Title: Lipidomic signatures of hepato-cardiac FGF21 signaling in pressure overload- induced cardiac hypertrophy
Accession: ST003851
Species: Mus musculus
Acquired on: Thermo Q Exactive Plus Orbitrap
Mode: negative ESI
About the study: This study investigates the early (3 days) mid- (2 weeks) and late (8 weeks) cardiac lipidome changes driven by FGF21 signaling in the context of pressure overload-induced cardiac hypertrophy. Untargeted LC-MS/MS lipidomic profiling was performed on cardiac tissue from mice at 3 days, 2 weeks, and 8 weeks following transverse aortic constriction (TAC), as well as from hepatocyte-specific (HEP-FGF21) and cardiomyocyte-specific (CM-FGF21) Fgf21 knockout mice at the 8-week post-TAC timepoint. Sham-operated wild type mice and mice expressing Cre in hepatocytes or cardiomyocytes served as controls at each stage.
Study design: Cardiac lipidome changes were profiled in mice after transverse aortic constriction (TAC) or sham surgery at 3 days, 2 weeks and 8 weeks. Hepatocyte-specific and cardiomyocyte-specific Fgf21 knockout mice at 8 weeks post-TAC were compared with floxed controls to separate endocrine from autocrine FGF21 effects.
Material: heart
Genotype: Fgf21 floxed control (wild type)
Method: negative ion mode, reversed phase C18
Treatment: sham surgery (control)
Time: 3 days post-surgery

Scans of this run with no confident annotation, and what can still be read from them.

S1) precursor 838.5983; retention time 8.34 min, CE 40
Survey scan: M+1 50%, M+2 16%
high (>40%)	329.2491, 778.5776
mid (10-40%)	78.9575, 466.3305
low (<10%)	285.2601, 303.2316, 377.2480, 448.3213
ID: The ion is C47H85NO9P-.

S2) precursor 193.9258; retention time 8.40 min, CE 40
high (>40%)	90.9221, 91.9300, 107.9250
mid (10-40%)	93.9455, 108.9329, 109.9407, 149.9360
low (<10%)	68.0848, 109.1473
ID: Likely inorganic or metal-containing ion.

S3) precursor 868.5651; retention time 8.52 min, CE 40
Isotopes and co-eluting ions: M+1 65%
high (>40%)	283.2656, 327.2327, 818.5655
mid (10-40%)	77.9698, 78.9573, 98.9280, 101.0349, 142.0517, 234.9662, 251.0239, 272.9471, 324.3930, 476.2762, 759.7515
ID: Tentative composition C48H84ClNO8P-. This scan alone may not settle the call.

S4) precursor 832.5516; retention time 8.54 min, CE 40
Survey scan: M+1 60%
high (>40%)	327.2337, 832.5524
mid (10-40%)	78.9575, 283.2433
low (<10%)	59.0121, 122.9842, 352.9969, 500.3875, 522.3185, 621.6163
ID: [M-H]- of C47H80NO9P; a weak lead is CCC=CCC=CCC=CCC=CCC=CCC=CCCC(=O)OCC(COP(=O)(O)OCCNC(=O)CCCCCCCCCCC)OC(=O)CCCCCCC or something close to it.
Annotated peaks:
122.9842 C2H4O4P-
283.2433 C21H31-
500.3875 C28H55NO4P-
522.3185 C25H49NO8P-
832.5524 precursor
Ranked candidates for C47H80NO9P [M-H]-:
CCC=CCC=CCC=CCC=CCC=CCC=CCCC(=O)OC(COC(=O)CCCCCCCCCCCCCCCCC)COP(=O)(O)OCC(N)C(C)=O, p=0.13
CCC=CCC=CCC=CCC=CCC=CCC=CCCC(=O)OCC(COP(=O)(O)OCCNC(=O)CCCCCCCCCCCCCCCCC)OC(C)=O, p=0.09
CCC=CCC=CCC=CCC=CCC=CCC=CCCC(=O)OCC(COP(=O)(O)OCCNC(=O)CCCCCCCCCCCCCCC)OC(=O)CCC, p=0.04
CCC=CCC=CCC=CCC=CCC=CCC=CCCC(=O)OC(COC(C)=O)COP(=O)(O)OCCNC(=O)CCCCCCCCCCCCCCCCC, p=0.04
CCC=CCC=CCC=CCC=CCC=CCC=CCCC(=O)OCC(COP(=O)(O)OCCNC(=O)CCCCCCCCCCC)OC(=O)CCCCCCC, p=0.03
something else, p=0.67

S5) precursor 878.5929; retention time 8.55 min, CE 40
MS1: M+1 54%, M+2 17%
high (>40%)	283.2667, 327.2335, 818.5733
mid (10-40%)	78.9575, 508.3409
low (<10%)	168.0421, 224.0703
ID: The ion is C49H85NO10P-.

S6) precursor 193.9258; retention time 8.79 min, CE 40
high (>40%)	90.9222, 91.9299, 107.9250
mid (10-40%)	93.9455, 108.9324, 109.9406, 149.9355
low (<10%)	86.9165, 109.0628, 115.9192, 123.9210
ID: Likely inorganic or metal-containing ion.

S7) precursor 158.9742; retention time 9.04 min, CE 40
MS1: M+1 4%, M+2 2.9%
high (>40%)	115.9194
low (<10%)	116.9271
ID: Likely inorganic or metal-containing ion.

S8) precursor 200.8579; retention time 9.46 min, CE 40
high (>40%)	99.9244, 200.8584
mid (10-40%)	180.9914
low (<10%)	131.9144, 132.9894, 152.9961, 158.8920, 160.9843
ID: Likely inorganic or metal-containing ion.
